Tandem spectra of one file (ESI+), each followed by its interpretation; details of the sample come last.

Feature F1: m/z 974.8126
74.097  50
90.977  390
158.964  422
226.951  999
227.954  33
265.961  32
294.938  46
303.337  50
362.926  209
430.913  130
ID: Probably not a sample metabolite as such: salt cluster ion, C14H10O24F6Na13+. It comes off at 402 s.

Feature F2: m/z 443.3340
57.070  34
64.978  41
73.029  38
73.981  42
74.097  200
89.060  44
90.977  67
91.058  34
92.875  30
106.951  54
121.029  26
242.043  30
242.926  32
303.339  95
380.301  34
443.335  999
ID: Composition C23H48NaO6+; not identified further. Another ion of the same compound would help confirm this. It comes off at 403 s.

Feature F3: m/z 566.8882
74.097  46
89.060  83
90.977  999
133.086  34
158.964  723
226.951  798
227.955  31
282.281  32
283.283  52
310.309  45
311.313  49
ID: Likely inorganic or metal-containing ion. It comes off at 408 s.

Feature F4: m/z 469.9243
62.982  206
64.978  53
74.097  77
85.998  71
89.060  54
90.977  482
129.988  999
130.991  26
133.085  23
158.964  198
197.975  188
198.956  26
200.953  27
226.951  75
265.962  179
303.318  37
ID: Likely inorganic or metal-containing ion. It comes off at 409 s.

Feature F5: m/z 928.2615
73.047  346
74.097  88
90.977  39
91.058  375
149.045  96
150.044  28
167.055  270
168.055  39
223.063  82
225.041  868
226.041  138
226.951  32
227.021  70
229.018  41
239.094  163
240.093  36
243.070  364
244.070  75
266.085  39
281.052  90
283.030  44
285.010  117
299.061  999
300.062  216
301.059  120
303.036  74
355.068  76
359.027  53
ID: Likely siloxane background ion. It comes off at 412 s.

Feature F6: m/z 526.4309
57.071  51 [C4H9+]
64.978  26
71.086  37
74.097  103
80.948  25
87.044  28
89.060  999
90.064  39
90.977  62
95.011  25
98.869  23
120.988  49
129.987  88
133.086  479
134.090  41
158.964  41
177.112  100
279.845  24
303.311  43
303.352  42
327.201  65 [C14H31O8+]
369.691  30
515.454  26
ID: Tentative composition C27H60NO8+. It comes off at 413 s.
Candidates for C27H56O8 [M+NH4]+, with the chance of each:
CCCCCCCCCCCCCOCCOCCOCCOCCOCCOCCOCCO, p=24%
CC(C)CCCCCCCCCCOCCOCCOCCOCCOCCOCCOCCO, p=3%
CCCCCCCCCCCC(C)OCCOCCOCCOCCOCCOCCOCCO (in silico), p=3%
none of these, p=70%

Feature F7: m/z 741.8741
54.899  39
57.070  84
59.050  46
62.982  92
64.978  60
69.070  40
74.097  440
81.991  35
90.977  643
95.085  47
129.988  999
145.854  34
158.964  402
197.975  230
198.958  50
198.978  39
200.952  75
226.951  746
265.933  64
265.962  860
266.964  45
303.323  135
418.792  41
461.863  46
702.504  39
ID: Small ions: 74.097 C4H12N+, 57.070 C4H9+. It comes off at 418 s.

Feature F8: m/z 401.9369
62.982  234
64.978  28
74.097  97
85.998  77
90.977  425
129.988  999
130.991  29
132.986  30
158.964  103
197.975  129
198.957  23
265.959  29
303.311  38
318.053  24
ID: Likely inorganic or metal-containing ion. It comes off at 420 s.

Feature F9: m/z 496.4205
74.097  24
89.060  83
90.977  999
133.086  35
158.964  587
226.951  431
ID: Tentative composition C26H58NO7+. Some main peaks are unassigned, so the spectrum may be mixed. It comes off at 420 s.

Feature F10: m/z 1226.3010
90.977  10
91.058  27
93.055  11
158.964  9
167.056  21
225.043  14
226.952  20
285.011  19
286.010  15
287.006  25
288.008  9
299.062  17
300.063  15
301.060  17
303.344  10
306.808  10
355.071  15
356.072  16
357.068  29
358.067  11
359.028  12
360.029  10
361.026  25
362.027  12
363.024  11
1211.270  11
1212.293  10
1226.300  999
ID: Small ions: 93.055 C3H9O3+. It comes off at 421 s.

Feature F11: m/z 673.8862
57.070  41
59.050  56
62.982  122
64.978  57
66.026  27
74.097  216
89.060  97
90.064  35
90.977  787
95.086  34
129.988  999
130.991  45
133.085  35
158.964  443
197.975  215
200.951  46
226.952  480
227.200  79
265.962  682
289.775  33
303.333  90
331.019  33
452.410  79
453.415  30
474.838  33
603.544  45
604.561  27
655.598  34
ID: Likely inorganic or metal-containing ion. It comes off at 423 s.

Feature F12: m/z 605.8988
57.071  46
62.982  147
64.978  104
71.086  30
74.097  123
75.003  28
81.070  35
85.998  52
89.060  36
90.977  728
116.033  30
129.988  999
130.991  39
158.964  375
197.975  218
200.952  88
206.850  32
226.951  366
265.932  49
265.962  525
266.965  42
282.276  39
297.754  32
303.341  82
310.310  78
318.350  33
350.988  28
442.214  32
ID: Likely inorganic or metal-containing ion. It comes off at 424 s.

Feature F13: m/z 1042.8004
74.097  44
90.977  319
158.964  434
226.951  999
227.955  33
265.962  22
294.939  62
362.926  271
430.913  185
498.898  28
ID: Probably not a sample metabolite as such: salt cluster ion, C15H11O26F6Na14+. It comes off at 425 s.

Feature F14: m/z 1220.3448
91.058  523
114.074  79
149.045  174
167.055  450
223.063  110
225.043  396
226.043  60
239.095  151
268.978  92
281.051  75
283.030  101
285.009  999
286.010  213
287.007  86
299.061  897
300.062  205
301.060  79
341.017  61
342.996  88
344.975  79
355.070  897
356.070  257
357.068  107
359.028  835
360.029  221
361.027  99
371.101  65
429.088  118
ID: Likely siloxane background ion. It comes off at 427 s.

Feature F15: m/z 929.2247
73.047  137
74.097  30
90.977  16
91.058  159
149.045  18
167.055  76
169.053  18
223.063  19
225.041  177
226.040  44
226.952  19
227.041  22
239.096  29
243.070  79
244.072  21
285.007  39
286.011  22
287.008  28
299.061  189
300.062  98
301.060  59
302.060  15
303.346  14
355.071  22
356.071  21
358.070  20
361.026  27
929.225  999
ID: Small ions: 149.045 C5H9O5+. It comes off at 429 s.

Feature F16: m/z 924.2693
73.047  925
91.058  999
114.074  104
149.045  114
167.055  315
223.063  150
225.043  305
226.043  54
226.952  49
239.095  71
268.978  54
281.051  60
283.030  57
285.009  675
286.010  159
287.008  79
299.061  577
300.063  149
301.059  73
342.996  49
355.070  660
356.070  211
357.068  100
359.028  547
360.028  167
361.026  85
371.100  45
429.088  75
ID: Likely siloxane background ion. It comes off at 429 s.

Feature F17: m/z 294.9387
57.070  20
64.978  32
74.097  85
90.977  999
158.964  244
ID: Likely inorganic or metal-containing ion. It comes off at 430 s.

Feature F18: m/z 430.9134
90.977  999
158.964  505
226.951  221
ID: Probably not a sample metabolite as such: salt cluster ion, C6H6O12Na7+. It comes off at 430 s.

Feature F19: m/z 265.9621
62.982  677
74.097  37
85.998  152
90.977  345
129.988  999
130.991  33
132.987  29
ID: Likely inorganic or metal-containing ion. It comes off at 431 s.

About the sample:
Mass spectrometer: Q Exactive HF
Study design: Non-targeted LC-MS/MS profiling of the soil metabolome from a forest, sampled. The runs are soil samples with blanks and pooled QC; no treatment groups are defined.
Sample: run type: blank
Dataset: Tuebingen Forest Soil Meta-Metabolome
MassIVE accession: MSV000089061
